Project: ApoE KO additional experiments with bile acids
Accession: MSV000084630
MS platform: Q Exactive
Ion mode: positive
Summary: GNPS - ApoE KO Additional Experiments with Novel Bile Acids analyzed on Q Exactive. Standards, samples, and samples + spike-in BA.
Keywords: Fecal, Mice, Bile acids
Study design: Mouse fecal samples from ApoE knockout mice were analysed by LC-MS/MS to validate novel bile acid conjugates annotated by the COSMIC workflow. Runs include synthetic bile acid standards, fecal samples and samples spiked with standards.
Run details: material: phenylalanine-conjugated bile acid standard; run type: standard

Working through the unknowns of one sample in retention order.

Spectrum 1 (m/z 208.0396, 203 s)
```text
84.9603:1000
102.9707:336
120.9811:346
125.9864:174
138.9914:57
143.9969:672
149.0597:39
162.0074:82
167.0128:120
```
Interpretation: Probably not a sample metabolite as such: calcium adduct ion, CaC7H10N3O2+. Estimated probability 0.80.

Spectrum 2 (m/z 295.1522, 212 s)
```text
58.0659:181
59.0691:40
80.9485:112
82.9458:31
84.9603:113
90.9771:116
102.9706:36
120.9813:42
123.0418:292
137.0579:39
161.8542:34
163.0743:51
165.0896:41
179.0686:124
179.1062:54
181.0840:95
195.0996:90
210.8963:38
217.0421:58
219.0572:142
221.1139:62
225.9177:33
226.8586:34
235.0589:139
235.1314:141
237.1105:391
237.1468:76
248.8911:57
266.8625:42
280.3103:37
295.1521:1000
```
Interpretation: Neutral losses: C2H4O2 to 235.1314. By mass alone: 58.0659 C3H8N+. No formula scored well. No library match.

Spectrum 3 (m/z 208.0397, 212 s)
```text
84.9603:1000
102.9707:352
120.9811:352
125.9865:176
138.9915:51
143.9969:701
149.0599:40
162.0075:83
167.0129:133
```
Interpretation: Probably not a sample metabolite as such: calcium adduct ion, CaC7H10N3O2+. Estimated probability 0.80.

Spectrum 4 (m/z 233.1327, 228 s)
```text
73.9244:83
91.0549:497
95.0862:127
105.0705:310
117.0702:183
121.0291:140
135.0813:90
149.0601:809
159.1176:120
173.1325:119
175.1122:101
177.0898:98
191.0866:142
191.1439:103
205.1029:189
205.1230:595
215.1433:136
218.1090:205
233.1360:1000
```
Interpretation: Neutral losses: C3H6 to 191.0866. By mass alone: 159.1176 C12H15+, 105.0705 C8H9+, 95.0862 C7H11+, 91.0549 C7H7+. Commonly read as 91.0549 (benzyl or tropylium), though other structures fit. No formula scored well. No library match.

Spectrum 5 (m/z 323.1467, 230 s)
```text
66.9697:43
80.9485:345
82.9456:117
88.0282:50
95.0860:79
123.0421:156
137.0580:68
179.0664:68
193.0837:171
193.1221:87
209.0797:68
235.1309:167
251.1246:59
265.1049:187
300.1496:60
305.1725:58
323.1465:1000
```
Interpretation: Ion C15H24NaO6+, likely [M+Na]+ of C15H24O6; structure open. Estimated probability 0.74.
Annotated peaks: 323.1465: C15H24NaO6+ precursor | 265.1049: C12H18NaO5+ (C3H6O lost) | 235.1309: C12H20NaO3+ (C3H4O3 lost) | 209.0797: C9H14NaO4+ (C6H10O2 lost) | 193.1221: C12H17O2+ (C3H7NaO4 lost) | 193.0837: C9H14NaO3+ (C6H10O3 lost) | 137.0580: C6H10NaO2+ (C9H14O4 lost) | 123.0421: C5H8NaO2+ | 95.0860: C7H11+

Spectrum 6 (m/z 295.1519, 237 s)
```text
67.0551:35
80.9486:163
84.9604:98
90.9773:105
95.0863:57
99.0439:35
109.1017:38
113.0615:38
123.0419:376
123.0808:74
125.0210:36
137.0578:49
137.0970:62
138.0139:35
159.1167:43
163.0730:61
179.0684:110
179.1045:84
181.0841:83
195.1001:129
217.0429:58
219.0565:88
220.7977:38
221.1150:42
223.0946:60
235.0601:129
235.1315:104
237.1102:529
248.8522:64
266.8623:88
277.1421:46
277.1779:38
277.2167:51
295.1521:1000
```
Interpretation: Tentative composition C14H24NaO5+. Estimated probability 0.65.
Annotated peaks: 295.1521: C14H24NaO5+ precursor | 277.1421: C14H22NaO4+ (H2O lost) | 237.1102: C11H18NaO4+ (C3H6O lost) | 235.1315: C12H20NaO3+ (C2H4O2 lost) | 223.0946: C10H16NaO4+ (C4H8O lost) | 221.1150: C11H18NaO3+ (C3H6O2 lost) | 195.1001: C9H16NaO3+ (C5H8O2 lost) | 181.0841: C8H14NaO3+ (C6H10O2 lost) | 179.1045: C9H16NaO2+ (C5H8O3 lost) | 179.0684: C8H12NaO3+ (C6H12O2 lost) | 163.0730: C8H12NaO2+ (C6H12O3 lost) | 159.1167: C12H15+ (C2H9NaO5 lost) | 137.0970: C9H13O+ (C5H11NaO4 lost) | 137.0578: C6H10NaO2+ (C8H14O3 lost) | 125.0210: C4H6NaO3+ (C10H18O2 lost) | 123.0808: C8H11O+ (C6H13NaO4 lost) | 123.0419: C5H8NaO2+ (C9H16O3 lost) | 109.1017: C8H13+ (C6H11NaO5 lost) | 99.0439: C5H7O2+ (C9H17NaO3 lost) | 95.0863: C7H11+ | 67.0551: C5H7+

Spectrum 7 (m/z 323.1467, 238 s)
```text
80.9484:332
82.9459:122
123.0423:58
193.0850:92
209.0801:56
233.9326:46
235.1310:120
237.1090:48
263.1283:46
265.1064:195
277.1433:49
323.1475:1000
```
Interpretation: Ion formula C15H24NaO6+; adduct and structure open. Another ion of the same compound would help confirm this.

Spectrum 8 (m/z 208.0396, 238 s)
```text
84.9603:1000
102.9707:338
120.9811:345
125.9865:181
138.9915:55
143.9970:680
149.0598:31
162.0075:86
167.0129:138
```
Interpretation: Probably not a sample metabolite as such: calcium adduct ion, CaC7H10N3O2+. Estimated probability 0.80.
